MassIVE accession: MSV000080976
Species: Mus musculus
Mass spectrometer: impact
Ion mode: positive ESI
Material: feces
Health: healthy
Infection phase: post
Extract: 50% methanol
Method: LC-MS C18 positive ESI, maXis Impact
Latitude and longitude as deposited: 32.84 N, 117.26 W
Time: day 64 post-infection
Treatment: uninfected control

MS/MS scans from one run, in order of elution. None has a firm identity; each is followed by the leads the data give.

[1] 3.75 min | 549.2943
strong (>30%): 146.086 259.169 263.143 287.163 [C13H23N2O5+]
medium (5-30%): 86.102 100.081 116.075 120.086 147.089 239.179 260.172 264.146 267.174 288.168 434.230 [C22H32N3O6+]
weak (<5%): 144.107 213.164 233.168 240.182 241.158 257.189
Call: Ion formula probably C27H41N4O8+.

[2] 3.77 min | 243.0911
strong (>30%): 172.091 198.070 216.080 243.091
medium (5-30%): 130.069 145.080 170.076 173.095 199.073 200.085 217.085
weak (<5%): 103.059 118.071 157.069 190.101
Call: Ion formula probably C12H11N4O2+. This scan alone may not settle the call. Much of the strong signal is not assigned to this ion.

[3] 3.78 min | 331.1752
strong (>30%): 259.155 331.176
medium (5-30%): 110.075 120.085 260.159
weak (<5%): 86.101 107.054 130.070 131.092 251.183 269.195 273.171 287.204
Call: Tentative formulas, best first: C20H27O2S+ (65% of fragment height). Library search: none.

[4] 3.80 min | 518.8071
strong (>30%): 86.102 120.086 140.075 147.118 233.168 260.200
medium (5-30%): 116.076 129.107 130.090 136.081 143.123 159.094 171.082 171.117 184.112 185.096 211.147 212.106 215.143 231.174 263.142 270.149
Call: Formula: undetermined. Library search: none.

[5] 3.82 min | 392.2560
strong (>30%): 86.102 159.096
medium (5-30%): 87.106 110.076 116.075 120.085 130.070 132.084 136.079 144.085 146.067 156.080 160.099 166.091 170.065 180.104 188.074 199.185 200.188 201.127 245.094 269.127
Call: Ion C21H34N3O4+, likely [M+H]+ of C21H33N3O4; structure open. Much of the strong signal is not assigned to this ion.

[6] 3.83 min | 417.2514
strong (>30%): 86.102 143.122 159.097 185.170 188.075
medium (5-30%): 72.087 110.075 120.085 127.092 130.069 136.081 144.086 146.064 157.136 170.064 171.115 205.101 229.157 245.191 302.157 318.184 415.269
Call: The ion is C22H33N4O4+. Much of the strong signal is not assigned to this ion.

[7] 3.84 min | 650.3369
strong (>30%): 247.132 263.142 [C14H19N2O3+] 360.215 [C16H30N3O6+] 388.211
medium (5-30%): 86.102 100.082 116.075 120.086 136.081 159.096 185.132 [C14H17+] 185.168 213.165 [C16H21+] 229.123 [C15H17O2+] 241.158 248.135 250.131 274.142 [C11H20N3O5+] 342.208 361.221 370.201 535.276 [C26H39N4O8+]
Call: Ion C31H48N5O10+, likely [M+H]+ of C31H47N5O10; structure open. Likely class: Carboxylic acids and derivatives.

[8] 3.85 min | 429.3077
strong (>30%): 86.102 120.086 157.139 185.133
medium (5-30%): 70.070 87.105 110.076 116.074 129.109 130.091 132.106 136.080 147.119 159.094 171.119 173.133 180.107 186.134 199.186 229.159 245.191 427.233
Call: Ion C21H41N4O5+, likely [M+H]+ of C21H40N4O5; structure open. Much of the strong signal is not assigned to this ion.

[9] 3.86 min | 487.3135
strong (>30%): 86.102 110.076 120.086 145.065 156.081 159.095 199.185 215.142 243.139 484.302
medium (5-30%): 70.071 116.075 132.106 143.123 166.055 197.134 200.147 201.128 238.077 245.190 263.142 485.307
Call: Ion formula probably C23H43N4O7+. This scan alone may not settle the call.

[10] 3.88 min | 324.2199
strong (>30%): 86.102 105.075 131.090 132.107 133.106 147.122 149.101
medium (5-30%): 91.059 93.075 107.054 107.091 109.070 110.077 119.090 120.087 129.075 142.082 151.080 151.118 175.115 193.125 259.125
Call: Ion formula probably C18H30NO4+. Much of the strong signal is not assigned to this ion.

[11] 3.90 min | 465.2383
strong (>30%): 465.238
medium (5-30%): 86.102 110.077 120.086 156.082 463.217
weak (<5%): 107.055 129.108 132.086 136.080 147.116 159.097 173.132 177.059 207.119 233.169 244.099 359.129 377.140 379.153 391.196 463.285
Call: Ion formula probably C25H34N2NaO5+. Another ion of the same compound would help confirm this.

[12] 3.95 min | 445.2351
strong (>30%): 137.064 250.147 [C14H20NO3+] 267.174
medium (5-30%): 72.087 138.067 179.075 206.121 251.150 268.177 445.235 [C24H33N2O6+ (precursor)]
weak (<5%): 86.102 120.085
Call: [M+H]+ of C24H32N2O6; best candidate, uncertain: JBIR-94, COc1cc(CCC(=O)NCCCCNC(=O)CCc2ccc(O)c(OC)c2)ccc1O. Likely class: Phenols.
Structure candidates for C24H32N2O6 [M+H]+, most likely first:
- JBIR-94, COc1cc(CCC(=O)NCCCCNC(=O)CCc2ccc(O)c(OC)c2)ccc1O: 67%
- not listed: 33%

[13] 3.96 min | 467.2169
strong (>30%): 467.218 [C24H32N2NaO6+ (precursor)]
medium (5-30%): 110.076 156.081 [C11H10N+]
weak (<5%): 70.071 86.103 120.086 136.081 142.127 143.124 157.083 187.148 215.142 229.158 235.121 [C14H16N2Na+] 243.137 244.098 258.114 366.215 450.300 452.193 453.198 465.241
Call: Ion formula probably C24H32N2NaO6+. Another ion of the same compound would help confirm this.

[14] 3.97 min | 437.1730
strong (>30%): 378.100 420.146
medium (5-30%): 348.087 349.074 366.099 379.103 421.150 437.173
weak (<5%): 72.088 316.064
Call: Neutral losses: NH3 to 420.146, C3H9N to 378.100. Tentative formulas, best first: C16H29N4O8S+ (83% of fragment height). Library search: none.

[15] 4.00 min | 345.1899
strong (>30%): 273.171 [C18H25S+ (loss of C3H4O2)] 345.191 [C21H29O2S+ (precursor)]
medium (5-30%): 274.174
weak (<5%): 120.086
Call: Ion formula probably C21H29O2S+. This scan alone may not settle the call.
Structure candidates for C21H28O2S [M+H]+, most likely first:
- CC(=O)C1CCC2C3CC4SCC5(CCC(=O)C=C45)C3CCC12C: 25%
- CC(=O)C1CCC2C3CC4=C5CC(=O)CCC5(CS4)C3CCC12C: 5%
- not listed: 70%

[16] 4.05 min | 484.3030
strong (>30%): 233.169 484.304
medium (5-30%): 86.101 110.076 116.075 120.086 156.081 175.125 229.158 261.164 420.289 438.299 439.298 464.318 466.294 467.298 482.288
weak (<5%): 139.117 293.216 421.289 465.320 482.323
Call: Neutral losses: H2O to 466.294, CH2O2 to 438.299, CH2O2 + H2O to 420.289. Formula: undetermined. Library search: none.

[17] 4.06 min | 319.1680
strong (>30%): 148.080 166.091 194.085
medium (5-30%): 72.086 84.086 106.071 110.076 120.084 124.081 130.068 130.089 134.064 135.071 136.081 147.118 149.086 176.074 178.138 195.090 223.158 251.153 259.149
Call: Ion formula probably C17H23N2O4+. This scan alone may not settle the call. Much of the strong signal is not assigned to this ion.

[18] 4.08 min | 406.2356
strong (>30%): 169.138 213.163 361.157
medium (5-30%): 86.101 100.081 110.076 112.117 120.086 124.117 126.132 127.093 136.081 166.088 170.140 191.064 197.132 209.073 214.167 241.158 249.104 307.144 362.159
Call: Ion formula probably C21H32N3O5+. This scan alone may not settle the call. Much of the strong signal is not assigned to this ion.

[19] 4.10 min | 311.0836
strong (>30%): 108.049 [C3H10NOS+] 156.016 156.081 [C11H10N+]
medium (5-30%): 92.055 [C3H10NS+] 154.066 155.073 157.084 173.062 218.026 245.106 [C12H13N4O2+ (loss of H2O2S)] 311.084 [C12H15N4O4S+ (precursor)]
weak (<5%): 110.065 125.063 127.055 141.058 230.084
Call: [M+H]+ of C12H14N4O4S, probably Sulfadimethoxine, COc1cc(NS(=O)(=O)c2ccc(N)cc2)nc(OC)n1.
Structure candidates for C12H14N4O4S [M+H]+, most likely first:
- Sulfadimethoxine, COc1cc(NS(=O)(=O)c2ccc(N)cc2)nc(OC)n1: 79%
- sulphamoprine, COc1cc(OC)nc(NS(=O)(=O)c2ccc(N)cc2)n1: 9%
- Sulfadoxine, COc1ncnc(NS(=O)(=O)c2ccc(N)cc2)c1OC: 5%
- not listed: 7%

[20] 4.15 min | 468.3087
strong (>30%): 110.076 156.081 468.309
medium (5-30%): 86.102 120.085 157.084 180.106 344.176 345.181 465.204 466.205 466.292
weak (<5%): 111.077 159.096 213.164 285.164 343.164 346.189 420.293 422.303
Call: Ion formula probably C24H42N3O6+. This scan alone may not settle the call.

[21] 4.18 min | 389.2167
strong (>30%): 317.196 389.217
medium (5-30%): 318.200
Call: Ion formula probably C17H34NaO8+.
Structure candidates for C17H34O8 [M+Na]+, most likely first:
- CCCCOCCOCCOCCOCCOCCOCCC(=O)O: 37%
- not listed: 63%

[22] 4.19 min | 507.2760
strong (>30%): 382.261 435.259 [C20H39N2O6S+ (loss of C3H4O2)] 507.279 [C23H43N2O8S+ (precursor)]
medium (5-30%): 85.034 116.075 120.086 [C5H14NS+] 126.026 144.106 175.153 185.136 [C11H21S+] 203.147 [C11H23OS+] 221.157 381.277 383.264 436.265
weak (<5%): 86.103 119.090 [C6H15S+] 121.105 123.084 137.101 222.162 323.187 [C18H27O5+]
Call: Ion formula probably C23H43N2O8S+.
